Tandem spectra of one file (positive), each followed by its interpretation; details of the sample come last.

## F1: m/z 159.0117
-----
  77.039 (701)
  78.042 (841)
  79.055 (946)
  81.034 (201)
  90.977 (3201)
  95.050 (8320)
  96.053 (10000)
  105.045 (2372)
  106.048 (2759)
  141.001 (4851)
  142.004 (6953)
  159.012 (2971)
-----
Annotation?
Composition C6H7O3S+; not identified further. Much of the strong signal is not assigned to this ion. The spectrum may be mixed. Retention 11.5 min. Collision energy 30.

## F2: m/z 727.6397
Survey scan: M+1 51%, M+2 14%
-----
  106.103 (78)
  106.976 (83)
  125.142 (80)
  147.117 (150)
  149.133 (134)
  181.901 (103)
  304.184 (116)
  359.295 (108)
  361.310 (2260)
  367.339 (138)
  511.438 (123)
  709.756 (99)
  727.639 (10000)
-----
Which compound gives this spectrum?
[M+Na]+ of C49H84O2; probably SE 27:2/22:1, CCCCCCCCC=CCCCCCCCCCCCC(=O)OC1CCC2(C)C(=CCC3C2CCC2(C)C(C(C)CCC=C(C)C)CCC32)C1 or a near isomer. Estimated probability 0.70. Retention 11.5 min. Collision energy 30.
Peak formulas, by exact mass: 147.117 = C11H15+; 149.133 = C11H17+; 359.295 = C24H39O2+; 361.310 = C22H42NaO2+; 727.639 = C49H84NaO2+ (precursor)
Structure candidates for C49H84O2 [M+Na]+, most likely first: SE 27:2/22:1, CCCCCCCCC=CCCCCCCCCCCCC(=O)OC1CCC2(C)C(=CCC3C2CCC2(C)C(C(C)CCC=C(C)C)CCC32)C1 (70%); something else (30%)

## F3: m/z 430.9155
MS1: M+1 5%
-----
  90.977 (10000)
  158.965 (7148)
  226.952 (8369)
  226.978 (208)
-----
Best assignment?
Probably not a sample metabolite as such: salt cluster ion, C6H6O12Na7+. Estimated probability 0.84. Retention 11.5 min. Collision energy 30.

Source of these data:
MS platform: Thermo Q Exactive Plus Orbitrap
Sample: run type: pooled QC; method: CSH, positive mode; material: Jejunum
Dataset: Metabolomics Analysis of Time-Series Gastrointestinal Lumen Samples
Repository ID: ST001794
